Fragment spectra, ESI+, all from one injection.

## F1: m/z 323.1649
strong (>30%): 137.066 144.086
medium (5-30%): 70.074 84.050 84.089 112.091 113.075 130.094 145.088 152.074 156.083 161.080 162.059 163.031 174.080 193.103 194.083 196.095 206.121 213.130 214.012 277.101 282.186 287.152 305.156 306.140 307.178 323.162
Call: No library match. Formula: undetermined. Losses from the precursor: H2O to 305.156. Low-mass fragments fit 156.083 C11H10N+. tR 154 s.

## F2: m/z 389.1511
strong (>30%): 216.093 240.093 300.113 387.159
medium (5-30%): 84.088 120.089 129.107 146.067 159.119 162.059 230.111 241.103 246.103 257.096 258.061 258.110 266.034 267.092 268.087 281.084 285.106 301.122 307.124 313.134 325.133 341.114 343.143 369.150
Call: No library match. Formula: undetermined. Losses from the precursor: CH2O2 + H2O to 325.133. Low-mass fragments fit 159.119 C12H15+. tR 187 s.

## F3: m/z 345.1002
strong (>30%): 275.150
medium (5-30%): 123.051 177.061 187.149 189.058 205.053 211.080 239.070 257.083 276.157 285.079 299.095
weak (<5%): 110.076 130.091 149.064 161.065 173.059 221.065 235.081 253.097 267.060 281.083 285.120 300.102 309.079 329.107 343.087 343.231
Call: Ion formula probably C18H17O7+. This spectrum alone may not be enough to confirm it. Much of the strong signal is not assigned to this ion. tR 201 s.

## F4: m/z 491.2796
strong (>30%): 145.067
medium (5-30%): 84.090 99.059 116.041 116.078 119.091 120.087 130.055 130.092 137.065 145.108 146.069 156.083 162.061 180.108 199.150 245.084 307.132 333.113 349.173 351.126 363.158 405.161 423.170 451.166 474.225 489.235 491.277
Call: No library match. Formula: undetermined. Low-mass fragments fit 156.083 C11H10N+, 145.108 C5H13N4O+. tR 220 s.

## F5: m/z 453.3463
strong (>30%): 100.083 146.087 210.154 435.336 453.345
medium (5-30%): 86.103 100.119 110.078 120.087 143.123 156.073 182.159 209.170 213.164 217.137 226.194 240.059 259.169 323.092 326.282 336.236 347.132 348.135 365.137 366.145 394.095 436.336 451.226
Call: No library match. Formula: undetermined. Losses from the precursor: H2O to 435.336. tR 221 s.

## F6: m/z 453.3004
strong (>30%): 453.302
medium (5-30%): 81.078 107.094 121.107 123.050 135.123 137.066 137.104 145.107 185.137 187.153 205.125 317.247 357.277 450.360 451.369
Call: The ion is C27H42NaO4+. Another ion of the same compound would help confirm this. tR 418 s.

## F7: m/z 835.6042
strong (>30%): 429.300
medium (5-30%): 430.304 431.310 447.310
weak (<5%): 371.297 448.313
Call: Ion formula probably C50H84NaO8+. tR 423 s.

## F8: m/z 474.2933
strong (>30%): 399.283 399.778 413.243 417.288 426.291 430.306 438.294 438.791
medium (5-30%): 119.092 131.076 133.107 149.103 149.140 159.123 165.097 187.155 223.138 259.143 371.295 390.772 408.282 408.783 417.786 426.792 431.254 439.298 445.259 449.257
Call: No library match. Formula: undetermined. Losses from the precursor: CO2 to 430.306, CH4S to 426.291. Low-mass fragments fit 149.140 C5H17N4O+. tR 424 s.

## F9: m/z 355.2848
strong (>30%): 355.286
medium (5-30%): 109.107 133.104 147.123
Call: Ion formula probably C21H39O4+. tR 457 s.

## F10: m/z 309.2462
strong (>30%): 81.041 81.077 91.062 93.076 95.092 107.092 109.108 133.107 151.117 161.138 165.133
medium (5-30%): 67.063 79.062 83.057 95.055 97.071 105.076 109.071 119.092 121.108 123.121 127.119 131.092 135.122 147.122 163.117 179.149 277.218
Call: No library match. Formula: undetermined. tR 463 s.

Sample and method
Sample origin: Mus musculus
Instrument: impact
Preparation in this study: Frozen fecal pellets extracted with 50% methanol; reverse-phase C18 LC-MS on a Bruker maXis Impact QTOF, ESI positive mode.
Sample: time: day 90 post-infection; material: feces; health: Chagas disease (infected); method: LC-MS C18 positive ESI, maXis Impact; infection phase: post; extract: 50% methanol; latitude and longitude as deposited: 32.84 N, 117.26 W; treatment: Trypanosoma cruzi infection (CL+Luc)
